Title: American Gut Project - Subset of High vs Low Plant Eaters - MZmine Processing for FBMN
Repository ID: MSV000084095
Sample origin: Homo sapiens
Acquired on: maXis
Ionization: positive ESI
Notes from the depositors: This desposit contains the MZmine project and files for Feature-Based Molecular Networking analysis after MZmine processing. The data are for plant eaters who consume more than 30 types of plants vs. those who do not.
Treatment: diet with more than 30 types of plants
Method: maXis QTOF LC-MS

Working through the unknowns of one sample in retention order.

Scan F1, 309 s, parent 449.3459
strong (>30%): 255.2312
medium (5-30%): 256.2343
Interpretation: Tentatively CCCCCCCCCCCCCC(=O)OCCOCCOCCOCCOCCO or a related isomer (C24H48O7, [M+H]+). Class: Fatty Acyls.
Chance of each structure for C24H48O7 [M+H]+: 0.57 CCCCCCCCCCCCCC(=O)OCCOCCOCCOCCOCCO; 0.43 something else
Fragment ions: 255.2312 = C16H31O2+

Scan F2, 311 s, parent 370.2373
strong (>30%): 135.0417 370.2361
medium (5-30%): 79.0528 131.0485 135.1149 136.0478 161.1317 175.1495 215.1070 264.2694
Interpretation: Tentative composition C23H32NO3+.

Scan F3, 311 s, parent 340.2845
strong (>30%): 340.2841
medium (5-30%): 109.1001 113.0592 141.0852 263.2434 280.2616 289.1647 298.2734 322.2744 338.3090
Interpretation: Ion formula C20H38NO3+; adduct and structure open.

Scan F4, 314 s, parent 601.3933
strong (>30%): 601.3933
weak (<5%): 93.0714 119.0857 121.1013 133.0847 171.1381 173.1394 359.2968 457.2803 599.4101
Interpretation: Tentative composition C32H57O10+.

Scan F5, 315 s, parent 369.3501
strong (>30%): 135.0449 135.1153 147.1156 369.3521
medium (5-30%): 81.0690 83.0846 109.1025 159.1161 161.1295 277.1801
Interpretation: Low-mass fragments fit 159.1161 C12H15+, 81.0690 C6H9+.

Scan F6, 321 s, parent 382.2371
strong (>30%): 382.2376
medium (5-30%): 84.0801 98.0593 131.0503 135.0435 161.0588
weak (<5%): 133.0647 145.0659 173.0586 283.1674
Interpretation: Tentatively O=C(C=CC=CCCCCCCC=Cc1ccc2c(c1)OCO2)N1CCCC1 or a related isomer (C24H31NO3, [M+H]+). Class: Benzodioxoles.
Chance of each structure for C24H31NO3 [M+H]+: 0.57 O=C(C=CC=CCCCCCCC=Cc1ccc2c(c1)OCO2)N1CCCC1; 0.03 CC(C)CNC(=O)C=CC=CCCCCC=CC=Cc1ccc2c(c1)OCO2 (in silico); 0.40 something else
Fragment ions: 84.0801 = C5H10N+; 98.0593 = C5H8NO+; 133.0647 = C9H9O+; 135.0435 = C8H7O2+; 161.0588 = C10H9O2+; 173.0586 = C11H9O2+; 283.1674 = C19H23O2+ (C5H9NO lost); 382.2376 = C24H32NO3+ precursor

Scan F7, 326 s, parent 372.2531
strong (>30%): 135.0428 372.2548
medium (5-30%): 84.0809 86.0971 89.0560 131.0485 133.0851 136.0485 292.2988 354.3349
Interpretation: Low-mass fragments fit 84.0809 C5H10N+. Commonly read as 84.0809 (lysine or pipecolate immonium), though other structures fit.

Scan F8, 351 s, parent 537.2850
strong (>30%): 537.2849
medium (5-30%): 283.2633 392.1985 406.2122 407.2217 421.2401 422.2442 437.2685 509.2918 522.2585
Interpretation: Ion C33H37N4O3+, likely [M+H]+ of C33H36N4O3; structure open.
Fragment ions: 406.2122 = C24H28N3O3+; 407.2217 = C27H27N4+; 421.2401 = C30H31NO+•; 422.2442 = C25H32N3O3+; 437.2685 = C29H33N4+; 537.2849 = C33H37N4O3+ precursor
